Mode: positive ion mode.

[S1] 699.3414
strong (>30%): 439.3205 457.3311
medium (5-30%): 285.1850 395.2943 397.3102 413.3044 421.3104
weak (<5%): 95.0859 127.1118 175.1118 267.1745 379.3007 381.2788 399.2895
Formula candidates: C35H55O12S+ (score 0.54, explains 100%). Top candidate: [M+H]+ of C35H54O12S. Under C35H55O12S+: main product ions: 457.3311 C29H45O4+, 439.3205 C29H43O3+, 413.3044 C27H41O3+. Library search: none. Elutes at 6.4 min.

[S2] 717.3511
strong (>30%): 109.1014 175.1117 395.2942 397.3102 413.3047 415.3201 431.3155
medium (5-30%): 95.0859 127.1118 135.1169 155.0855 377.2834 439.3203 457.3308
Fragments with one fitting formula: 155.0855 C12H11+, 109.1014 C8H13+, 95.0859 C7H11+. Formula candidates: C38H53O13+ (score 0.16, explains 100%). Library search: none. Elutes at 6.4 min.

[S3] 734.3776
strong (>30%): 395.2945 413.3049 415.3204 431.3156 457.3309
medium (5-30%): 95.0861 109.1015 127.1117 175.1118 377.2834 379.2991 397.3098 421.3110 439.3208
Fragments with one fitting formula: 109.1015 C8H13+, 95.0861 C7H11+. Formula candidates: C38H56NO13+ (score 0.12, explains 100%). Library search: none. Elutes at 6.4 min.

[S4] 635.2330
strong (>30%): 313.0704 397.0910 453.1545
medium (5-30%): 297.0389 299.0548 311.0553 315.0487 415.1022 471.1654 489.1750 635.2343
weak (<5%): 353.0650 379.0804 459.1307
Neutral losses: C6H10O4 to 489.1750. C31H39O14+; most likely C31H38O14 as [M+H]+. No structure assigned. This scan alone may not settle the call. Estimated probability 0.83. Elutes at 6.4 min.

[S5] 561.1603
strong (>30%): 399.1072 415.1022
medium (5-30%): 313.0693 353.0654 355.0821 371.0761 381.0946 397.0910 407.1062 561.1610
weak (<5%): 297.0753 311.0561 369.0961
Neutral losses: C6H10O4 to 415.1022, C6H10O5 to 399.1072. Assigned ions: 415.1022 C21H19O9+, 399.1072 C21H19O8+, 397.0910 C21H17O8+. [M+H]+ of C27H28O13; probably Apimaysin, CC1OC(c2c(O)cc3oc(-c4ccc(O)cc4)cc(=O)c3c2O)C(OC2OC(C)C(O)C(O)C2O)C(O)C1=O or a near isomer. Class: Flavonoids. Estimated probability 0.83. Elutes at 6.5 min.
Structure candidates for C27H28O13 [M+H]+, most likely first: Apimaysin, CC1OC(c2c(O)cc3oc(-c4ccc(O)cc4)cc(=O)c3c2O)C(OC2OC(C)C(O)C(O)C2O)C(O)C1=O: 42% | CC1OC(c2c(O)cc(O)c3c(=O)cc(-c4ccc(O)cc4)oc23)C(OC2OC(C)C(O)C(O)C2O)C(=O)C1O: 29% | none of these: 29%

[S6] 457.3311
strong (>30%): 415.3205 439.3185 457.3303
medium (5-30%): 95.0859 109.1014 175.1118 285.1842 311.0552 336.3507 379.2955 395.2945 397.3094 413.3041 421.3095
Neutral losses: 2 H2O to 421.3095, C2H2O to 415.3205, C2H4O2 to 397.3094. Peaks explained: 415.3205 C27H43O3+, 413.3041 C27H41O3+, 397.3094 C27H41O2+. Ion formula C29H45O4+; adduct and structure open. Estimated probability 0.99. Elutes at 6.5 min.

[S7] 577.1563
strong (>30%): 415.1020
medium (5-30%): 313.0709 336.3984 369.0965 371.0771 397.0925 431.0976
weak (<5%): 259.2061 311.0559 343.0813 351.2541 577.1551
Neutral losses: C6H10O4 to 431.0976, C6H10O5 to 415.1020, C6H12O6 to 397.0925. Assigned ions: 431.0976 C21H19O10+, 415.1020 C21H19O9+, 397.0925 C21H17O8+, 371.0771 C19H15O8+, 369.0965 C20H17O7+, 313.0709 C17H13O6+. C27H29O14+; most likely C27H28O14 as [M+H]+. No structure assigned. Class: Flavonoids. Estimated probability 0.71. Elutes at 6.5 min.

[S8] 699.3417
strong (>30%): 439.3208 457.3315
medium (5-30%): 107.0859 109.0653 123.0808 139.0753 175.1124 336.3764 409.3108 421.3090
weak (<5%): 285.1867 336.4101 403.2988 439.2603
Best ion formula, uncertain: C34H52NO14+. What was isolated is the M+1 isotope of that ion. Estimated probability 0.55. Elutes at 6.5 min.

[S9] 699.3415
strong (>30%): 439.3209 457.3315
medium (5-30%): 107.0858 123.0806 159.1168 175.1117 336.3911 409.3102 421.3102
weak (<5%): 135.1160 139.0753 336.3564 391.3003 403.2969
Best ion formula, uncertain: C34H52NO14+. What was isolated is the M+1 isotope of that ion. Estimated probability 0.61. Elutes at 6.5 min.

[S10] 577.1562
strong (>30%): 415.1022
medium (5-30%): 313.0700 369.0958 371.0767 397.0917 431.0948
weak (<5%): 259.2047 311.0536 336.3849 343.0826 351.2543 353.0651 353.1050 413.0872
Neutral losses: C6H10O5 to 415.1022, C6H12O6 to 397.0917. Fragment formulas: 415.1022 C21H19O9+, 397.0917 C21H17O8+, 313.0700 C17H13O6+. C27H29O14+; most likely C27H28O14 as [M+H]+. No structure assigned. Class: Flavonoids. Estimated probability 0.72. Elutes at 6.5 min.

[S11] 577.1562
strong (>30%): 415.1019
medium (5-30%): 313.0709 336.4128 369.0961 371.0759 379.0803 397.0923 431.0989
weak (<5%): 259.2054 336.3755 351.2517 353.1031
Neutral losses: C6H10O4 to 431.0989, C6H10O5 to 415.1019. Fragments: 431.0989 C21H19O10+, 415.1019 C21H19O9+. C27H29O14+; most likely C27H28O14 as [M+H]+. No structure assigned. Class: Flavonoids. Estimated probability 0.70. Elutes at 6.6 min.

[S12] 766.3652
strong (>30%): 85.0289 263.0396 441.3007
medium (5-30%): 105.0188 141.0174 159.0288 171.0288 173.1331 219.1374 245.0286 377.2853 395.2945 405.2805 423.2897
Fragments with one fitting formula: 173.1331 C13H17+, 105.0188 C3H5O4+, 85.0289 C4H5O2+. No confident formula. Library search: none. Elutes at 6.6 min.

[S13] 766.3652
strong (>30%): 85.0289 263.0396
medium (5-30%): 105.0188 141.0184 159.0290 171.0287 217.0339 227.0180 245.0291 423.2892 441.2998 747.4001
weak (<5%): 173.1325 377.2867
Fragments with one fitting formula: 105.0188 C3H5O4+, 85.0289 C4H5O2+. No confident formula. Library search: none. Elutes at 6.6 min.

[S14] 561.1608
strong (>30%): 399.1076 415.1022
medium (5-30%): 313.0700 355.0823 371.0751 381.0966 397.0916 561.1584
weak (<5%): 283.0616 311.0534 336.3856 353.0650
Neutral losses: C6H10O4 to 415.1022, C6H10O5 to 399.1076. Fragment formulas: 415.1022 C21H19O9+, 399.1076 C21H19O8+, 397.0916 C21H17O8+. [M+H]+ of C27H28O13; probably Apimaysin, CC1OC(c2c(O)cc3oc(-c4ccc(O)cc4)cc(=O)c3c2O)C(OC2OC(C)C(O)C(O)C2O)C(O)C1=O or a near isomer. Class: Flavonoids. Estimated probability 0.83. Elutes at 6.7 min.
Structure candidates for C27H28O13 [M+H]+, most likely first: Apimaysin, CC1OC(c2c(O)cc3oc(-c4ccc(O)cc4)cc(=O)c3c2O)C(OC2OC(C)C(O)C(O)C2O)C(O)C1=O: 43% | CC1OC(c2c(O)cc(O)c3c(=O)cc(-c4ccc(O)cc4)oc23)C(OC2OC(C)C(O)C(O)C2O)C(=O)C1O: 29% | none of these: 28%

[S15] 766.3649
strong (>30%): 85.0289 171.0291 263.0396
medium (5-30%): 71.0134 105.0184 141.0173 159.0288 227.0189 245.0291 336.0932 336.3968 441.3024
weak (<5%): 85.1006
Fragments with one fitting formula: 105.0184 C3H5O4+, 85.0289 C4H5O2+, 71.0134 C3H3O2+. No confident formula. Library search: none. Elutes at 6.7 min.

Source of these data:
Species: Ctenodon viscidulus
Instrument: Orbitrap Fusion
Setting: botanical garden, adult live plants
Project: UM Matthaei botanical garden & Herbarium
Keywords: Plant peptides
Repository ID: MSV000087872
